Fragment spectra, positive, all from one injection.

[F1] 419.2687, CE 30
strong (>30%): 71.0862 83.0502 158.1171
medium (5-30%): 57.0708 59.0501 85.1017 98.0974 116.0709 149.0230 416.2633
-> Reads as multiply charged ion. Another ion of the same compound would help confirm this. Eluted at 12.6 min.

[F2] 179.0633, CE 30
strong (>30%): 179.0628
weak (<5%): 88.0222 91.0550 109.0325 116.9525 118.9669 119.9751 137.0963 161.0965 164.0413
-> Low-mass fragments fit 91.0550 C7H7+. Eluted at 12.6 min.

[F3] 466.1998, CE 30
strong (>30%): 86.0968 [C5H12N+] 132.1015 [C6H14NO2+] 160.0425 [C6H10NO2S+]
medium (5-30%): 57.0708 [C4H9+] 58.0659 [C3H8N+] 140.1437 [C9H18N+] 148.0751 176.0711 [C10H10NO2+] 217.0631 220.0415
-> C22H32N3O6S+; most likely C22H31N3O6S as [M+H]+. No structure assigned. Class: Carboxylic acids and derivatives. Eluted at 12.6 min.
Candidates for C22H31N3O6S [M+H]+, with the chance of each: CC(C)CC(NC(=O)C(NC(=O)Cc1ccccc1)C1NC(C(=O)O)C(C)(C)S1)C(=O)O (in silico), p=0.11 | CC1(C)SC(C(NC(=O)Cc2ccccc2)C(=O)NCCCCCC(=O)O)NC1C(=O)O, p=0.04 | CCC(C)C(NC(=O)C(NC(=O)Cc1ccccc1)C1NC(C(=O)O)C(C)(C)S1)C(=O)O (in silico), p=0.03 | not listed, p=0.82

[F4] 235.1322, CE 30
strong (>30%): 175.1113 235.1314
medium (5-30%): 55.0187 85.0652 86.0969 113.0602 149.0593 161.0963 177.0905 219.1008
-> Precursor loses C2H4O2 to 175.1113. Low-mass fragments fit 113.0602 C6H9O2+, 86.0969 C5H12N+, 85.0652 C5H9O+. Eluted at 12.6 min.

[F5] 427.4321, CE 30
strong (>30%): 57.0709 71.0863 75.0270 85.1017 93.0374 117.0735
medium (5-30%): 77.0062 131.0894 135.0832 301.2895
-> Low-mass fragments fit 85.1017 C6H13+, 71.0863 C5H11+. Eluted at 12.7 min.

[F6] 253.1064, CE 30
strong (>30%): 55.0187 [C3H3O+] 98.9843 199.0767 [C13H11O2+] 207.1012 217.0874 [C13H13O3+] 235.0972 [C13H15O4+]
medium (5-30%): 57.0708 [C4H9+] 95.0862 [C7H11+] 149.1335 193.0854
-> C13H17O5+; most likely C13H16O5 as [M+H]+. No structure assigned. Eluted at 12.7 min.

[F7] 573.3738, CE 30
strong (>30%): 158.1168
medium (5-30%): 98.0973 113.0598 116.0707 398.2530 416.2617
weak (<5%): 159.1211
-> Low-mass fragments fit 116.0707 C5H10NO2+, 113.0598 C6H9O2+. Eluted at 12.7 min.

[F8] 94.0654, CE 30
strong (>30%): 94.0656 [C6H8N+ (precursor)]
medium (5-30%): 61.0292 67.0551 [C5H7+]
weak (<5%): 53.0394 [C4H5+] 91.0551
-> Tentative composition C6H8N+. Eluted at 12.7 min.

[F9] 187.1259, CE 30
strong (>30%): 88.0222 [C3H6NS+] 187.1272 [C9H19N2S+ (precursor)]
medium (5-30%): 83.0862 [C6H11+] 109.1015 [C8H13+] 116.9526 119.9750 142.0690 [C7H12NS+]
weak (<5%): 105.0490 [C3H9N2S+] 122.9301
-> C9H19N2S+; most likely C9H18N2S as [M+H]+. No structure assigned. Eluted at 12.7 min.
Candidates for C9H18N2S [M+H]+, with the chance of each: 3-cyclohexyl-1,1-dimethylthiourea, CN(C)C(=S)NC1CCCCC1, p=0.36 | not listed, p=0.64

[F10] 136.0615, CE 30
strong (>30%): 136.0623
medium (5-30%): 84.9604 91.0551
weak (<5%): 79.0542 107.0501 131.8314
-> Tentative composition C5H6N5+. This scan alone may not settle the call. Eluted at 12.7 min.

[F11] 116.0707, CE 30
strong (>30%): 70.0662 [C4H8N+] 84.0454 [C4H6NO+] 84.9604 88.0763 [C4H10NO+] 116.0709 [C5H10NO2+ (precursor)]
medium (5-30%): 56.0502 [C3H6N+] 57.0708 [C4H9+] 71.0862 72.0453 [C3H6NO+] 102.9706
-> C5H10NO2+; most likely C5H9NO2 as [M+H]+. No structure assigned. This scan alone may not settle the call. Eluted at 12.7 min.

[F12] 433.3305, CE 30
strong (>30%): 57.0709 [C4H9+] 71.0862 [C5H11+] 85.1016 [C6H13+] 149.0229 [C8H5O3+]
medium (5-30%): 58.0659 83.0502 [C5H7O+] 89.0604 133.0864 140.1439 150.0271
-> C27H45O4+; most likely C27H44O4 as [M+H]+. No structure assigned. Class: Benzene and substituted derivatives. Eluted at 12.7 min.
Candidates for C27H44O4 [M+H]+, with the chance of each: CC(C)CCCCCCCOC(=O)c1ccccc1C(=O)OCCCCCCC(C)C, p=0.14 | 2-O-decyl 1-O-nonyl benzene-1,2-dicarboxylate, CCCCCCCCCCOC(=O)c1ccccc1C(=O)OCCCCCCCCC, p=0.09 | not listed, p=0.77

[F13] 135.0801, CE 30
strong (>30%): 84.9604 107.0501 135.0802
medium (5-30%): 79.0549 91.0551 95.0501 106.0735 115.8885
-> The ion is C9H11O+. Eluted at 12.7 min.

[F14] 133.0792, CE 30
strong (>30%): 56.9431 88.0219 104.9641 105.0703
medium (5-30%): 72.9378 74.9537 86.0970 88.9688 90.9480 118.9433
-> Tentative composition C5H13N2S+. Much of the strong signal is not assigned to this ion. Eluted at 12.7 min.

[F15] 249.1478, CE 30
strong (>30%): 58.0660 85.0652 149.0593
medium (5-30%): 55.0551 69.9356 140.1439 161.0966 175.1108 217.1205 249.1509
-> Low-mass fragments fit 140.1439 C9H18N+, 85.0652 C5H9O+. Eluted at 12.7 min.

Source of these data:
Species: Homo sapiens
MS platform: Agilent 6545 QTOF
Sample metadata: material: breast cancer cells; extract: 80% methanol; strain: MDA-MB-231; genotype: KDM2B knockdown (shKDM2B); chromatography: Reversed phase; Agilent InfityLab Poroshell 120 SB-C18 (100 x 2.1mm, 2.7um)
Data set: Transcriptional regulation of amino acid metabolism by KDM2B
